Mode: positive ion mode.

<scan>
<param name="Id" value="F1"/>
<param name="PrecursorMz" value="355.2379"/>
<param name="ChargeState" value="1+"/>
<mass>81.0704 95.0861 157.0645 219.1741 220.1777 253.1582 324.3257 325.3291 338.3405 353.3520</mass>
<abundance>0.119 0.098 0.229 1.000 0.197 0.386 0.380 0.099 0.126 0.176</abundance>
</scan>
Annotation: C22H31N2O2+; most likely C22H30N2O2 as [M+H]+. No structure assigned. Likely class: Benzene and substituted derivatives. A better scan would help confirm this. Confidence 0.87. Eluted at 3047 s.
Peaks:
  253.1582 C18H21O+ (C4H10N2O lost)
  219.1741 C15H23O+ (C7H8N2O lost)
  157.0645 C11H9O+ (C11H22N2O lost)
  95.0861 C7H11+
  81.0704 C6H9+
Structure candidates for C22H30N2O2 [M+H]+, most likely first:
  1-[(3,5-ditert-butyl-4-hydroxyphenyl)methyl]-3-phenylurea, CC(C)(C)c1cc(CNC(=O)Nc2ccccc2)cc(C(C)(C)C)c1O 0.26
  none of these 0.74

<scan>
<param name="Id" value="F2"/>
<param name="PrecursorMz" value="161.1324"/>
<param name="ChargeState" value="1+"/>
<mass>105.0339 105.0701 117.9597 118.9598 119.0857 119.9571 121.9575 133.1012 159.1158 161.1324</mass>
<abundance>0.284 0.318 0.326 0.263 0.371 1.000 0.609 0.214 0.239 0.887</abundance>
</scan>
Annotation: Composition C12H17+; not identified further. May be an in-source fragment. Some main peaks are unassigned, so the spectrum may be mixed. Eluted at 3047 s.

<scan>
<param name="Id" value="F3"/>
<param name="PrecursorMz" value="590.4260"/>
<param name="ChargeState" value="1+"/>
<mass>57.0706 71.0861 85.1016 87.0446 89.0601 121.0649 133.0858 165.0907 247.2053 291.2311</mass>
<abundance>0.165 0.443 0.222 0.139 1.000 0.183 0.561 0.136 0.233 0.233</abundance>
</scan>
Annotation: [M+NH4]+ of C31H56O9; a weak lead is CCCCCCCCCc1ccc(OCCOCCOCCOCCOCCOCCOCCOCCO)cc1 or something close to it. Likely class: Phenol ethers. Confidence 0.53. Eluted at 3045 s.
Peaks:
  247.2053 C17H27O+
  165.0907 C10H13O2+
  121.0649 C8H9O+
  87.0446 C4H7O2+
  85.1016 C6H13+
  71.0861 C5H11+
  57.0706 C4H9+
Structure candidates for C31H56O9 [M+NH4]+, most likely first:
  CCCCCCCCCc1ccc(OCCOCCOCCOCCOCCOCCOCCOCCO)cc1 0.42
  CCCCCCC(C)(C)c1ccc(OCCOCCOCCOCCOCCOCCOCCOCCO)cc1 0.07
  CCC(C)CCC(CC)c1ccc(OCCOCCOCCOCCOCCOCCOCCOCCO)cc1 0.03
  none of these 0.48

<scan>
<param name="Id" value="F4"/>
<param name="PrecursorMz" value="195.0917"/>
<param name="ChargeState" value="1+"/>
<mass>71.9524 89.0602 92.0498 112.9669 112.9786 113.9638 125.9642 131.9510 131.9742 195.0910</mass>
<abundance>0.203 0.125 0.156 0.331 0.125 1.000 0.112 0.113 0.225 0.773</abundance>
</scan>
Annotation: Reads as inorganic or metal-containing ion. Confidence 0.80. Eluted at 3046 s.

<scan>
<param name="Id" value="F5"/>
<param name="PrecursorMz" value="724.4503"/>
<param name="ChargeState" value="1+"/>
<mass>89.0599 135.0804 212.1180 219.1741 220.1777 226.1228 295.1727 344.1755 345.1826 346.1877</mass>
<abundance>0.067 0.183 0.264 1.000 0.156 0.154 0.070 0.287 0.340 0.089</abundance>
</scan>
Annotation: By mass alone: 135.0804 C9H11O+, 89.0599 C4H9O2+. Eluted at 3047 s.

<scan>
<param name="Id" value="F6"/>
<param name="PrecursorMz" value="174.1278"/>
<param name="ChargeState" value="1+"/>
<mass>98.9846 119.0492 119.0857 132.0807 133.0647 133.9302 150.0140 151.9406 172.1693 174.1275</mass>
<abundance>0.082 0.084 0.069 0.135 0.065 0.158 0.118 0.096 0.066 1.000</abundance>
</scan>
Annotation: Best ion formula, uncertain: C12H16N+. A better scan would help confirm this. Eluted at 3044 s.

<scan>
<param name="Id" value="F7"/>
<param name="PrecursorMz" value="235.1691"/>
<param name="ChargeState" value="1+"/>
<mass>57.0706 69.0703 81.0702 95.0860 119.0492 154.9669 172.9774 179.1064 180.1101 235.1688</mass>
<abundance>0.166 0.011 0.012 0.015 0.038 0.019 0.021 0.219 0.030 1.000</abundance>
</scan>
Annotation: [M+H]+ of C15H22O2; a weak lead is 3,5-Ditert-butyl-4-hydroxybenzaldehyde, CC(C)(C)c1cc(C=O)cc(C(C)(C)C)c1O or something close to it. Confidence 0.54. Eluted at 3044 s.
Peaks:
  235.1688 C15H23O2+ precursor
  179.1064 C11H15O2+ (C4H8 lost)
  119.0492 C8H7O+ (C7H16O lost)
  95.0860 C7H11+ (C8H12O2 lost)
  81.0702 C6H9+ (C9H14O2 lost)
  69.0703 C5H9+ (C10H14O2 lost)
  57.0706 C4H9+ (C11H14O2 lost)
Structure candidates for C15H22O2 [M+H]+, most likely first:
  3,5-Ditert-butyl-4-hydroxybenzaldehyde, CC(C)(C)c1cc(C=O)cc(C(C)(C)C)c1O 0.41
  3,5-Di-tert-butylsalicylaldehyde, CC(C)(C)c1cc(C=O)c(O)c(C(C)(C)C)c1 0.06
  none of these 0.53

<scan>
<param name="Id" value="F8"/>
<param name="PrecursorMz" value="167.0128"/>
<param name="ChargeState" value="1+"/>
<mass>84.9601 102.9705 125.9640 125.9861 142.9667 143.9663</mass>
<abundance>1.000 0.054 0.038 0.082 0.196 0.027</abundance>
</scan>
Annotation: Reads as inorganic or metal-containing ion. Confidence 0.80. Eluted at 3049 s.

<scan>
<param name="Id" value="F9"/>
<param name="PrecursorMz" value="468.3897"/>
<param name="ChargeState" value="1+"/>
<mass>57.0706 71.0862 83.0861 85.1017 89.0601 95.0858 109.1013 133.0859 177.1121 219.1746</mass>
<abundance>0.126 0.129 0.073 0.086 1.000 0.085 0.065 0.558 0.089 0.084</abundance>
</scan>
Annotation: C24H54NO7+; most likely C24H50O7 as [M+NH4]+. No structure assigned. Likely class: Organooxygen compounds. Confidence 0.75. Eluted at 3044 s.
Peaks:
  219.1746 C15H23O+
  109.1013 C8H13+
  95.0858 C7H11+
  85.1017 C6H13+
  83.0861 C6H11+
  71.0862 C5H11+
  57.0706 C4H9+
Structure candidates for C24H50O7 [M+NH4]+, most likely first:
  Hexaethylene glycol monododecyl ether, CCCCCCCCCCCCOCCOCCOCCOCCOCCOCCO 0.31
  none of these 0.69

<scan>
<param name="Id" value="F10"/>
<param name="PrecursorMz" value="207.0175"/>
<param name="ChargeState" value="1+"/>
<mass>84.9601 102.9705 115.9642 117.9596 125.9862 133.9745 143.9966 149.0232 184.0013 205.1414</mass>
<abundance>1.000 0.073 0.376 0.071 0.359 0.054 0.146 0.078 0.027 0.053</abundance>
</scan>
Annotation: Reads as inorganic or metal-containing ion. Confidence 0.80. Eluted at 3044 s.

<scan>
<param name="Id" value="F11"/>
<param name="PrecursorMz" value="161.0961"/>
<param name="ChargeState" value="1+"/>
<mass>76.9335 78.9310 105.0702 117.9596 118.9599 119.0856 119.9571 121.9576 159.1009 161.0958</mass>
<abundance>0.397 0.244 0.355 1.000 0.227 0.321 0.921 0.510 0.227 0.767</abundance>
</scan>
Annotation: Best ion formula, uncertain: C11H13O+. The call may need more than this one scan. Some main peaks are unassigned, so the spectrum may be mixed. Eluted at 3048 s.

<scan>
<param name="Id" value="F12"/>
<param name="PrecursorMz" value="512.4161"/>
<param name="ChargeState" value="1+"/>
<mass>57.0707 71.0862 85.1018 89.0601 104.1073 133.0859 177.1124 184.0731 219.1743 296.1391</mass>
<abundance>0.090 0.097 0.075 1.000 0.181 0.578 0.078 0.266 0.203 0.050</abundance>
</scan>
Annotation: Best ion formula, uncertain: C26H58NO8+. Confidence 0.68. Eluted at 3048 s.
Peaks:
  219.1743 C15H23O+
  184.0731 C9H12O4+•
  177.1124 C8H17O4+
  133.0859 C6H13O3+
  89.0601 C4H9O2+
  85.1018 C6H13+
  71.0862 C5H11+
  57.0707 C4H9+
Structure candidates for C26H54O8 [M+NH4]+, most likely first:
  Dodecylheptaglycol, CCCCCCCCCCCCOCCOCCOCCOCCOCCOCCOCCO 0.35
  none of these 0.65

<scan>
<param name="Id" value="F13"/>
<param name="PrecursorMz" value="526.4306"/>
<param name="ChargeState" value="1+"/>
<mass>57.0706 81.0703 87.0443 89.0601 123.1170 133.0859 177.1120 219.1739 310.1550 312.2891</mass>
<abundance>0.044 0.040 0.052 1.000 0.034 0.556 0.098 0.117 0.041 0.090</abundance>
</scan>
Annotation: Best ion formula, uncertain: C27H60NO8+. Confidence 0.69. Eluted at 3049 s.
Peaks:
  219.1739 C15H23O+
  87.0443 C4H7O2+
  81.0703 C6H9+
  57.0706 C4H9+
Structure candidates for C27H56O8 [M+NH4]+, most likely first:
  CCCCCCCCCCCCCOCCOCCOCCOCCOCCOCCOCCO 0.44
  CC(C)CCCCCCCCCCOCCOCCOCCOCCOCCOCCOCCO 0.03
  none of these 0.53

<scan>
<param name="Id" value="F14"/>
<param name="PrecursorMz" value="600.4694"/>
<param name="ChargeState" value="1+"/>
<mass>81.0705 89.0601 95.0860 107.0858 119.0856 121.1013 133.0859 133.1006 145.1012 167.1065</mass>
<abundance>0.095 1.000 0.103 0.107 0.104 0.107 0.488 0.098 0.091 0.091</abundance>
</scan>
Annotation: [M+NH4]+ of C30H62O10; a weak lead is Polidocanol, CCCCCCCCCCCCOCCOCCOCCOCCOCCOCCOCCOCCOCCO or something close to it. Confidence 0.61. Eluted at 3046 s.
Peaks:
  167.1065 C10H15O2+
  145.1012 C11H13+
  133.1006 C10H13+
  133.0859 C6H13O3+
  121.1013 C9H13+
  119.0856 C9H11+
  107.0858 C8H11+
  95.0860 C7H11+
  89.0601 C4H9O2+
  81.0705 C6H9+
Structure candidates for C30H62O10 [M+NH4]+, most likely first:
  Polidocanol, CCCCCCCCCCCCOCCOCCOCCOCCOCCOCCOCCOCCOCCO 0.61
  none of these 0.39

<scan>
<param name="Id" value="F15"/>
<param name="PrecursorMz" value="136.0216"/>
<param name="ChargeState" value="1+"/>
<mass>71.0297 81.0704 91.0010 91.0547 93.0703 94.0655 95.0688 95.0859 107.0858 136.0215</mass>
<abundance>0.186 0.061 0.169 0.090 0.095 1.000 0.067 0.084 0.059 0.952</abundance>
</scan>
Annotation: Best ion formula, uncertain: C7H6NS+. The call may need more than this one scan. Some main peaks are unassigned, so the spectrum may be mixed. Eluted at 3047 s.

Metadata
Species: Nelumbo nucifera
Mass spectrometer: Q Exactive
Study design: Lotus leaf (Nelumbinis Folium) was analysed by LC-MS/MS for a GNPS molecular networking workshop.
Material: leaf
Method: Q Exactive
Title: Workshop molecular network
Keywords: Lotus leaf (Nelumbinis Folium), GNPS
Accession: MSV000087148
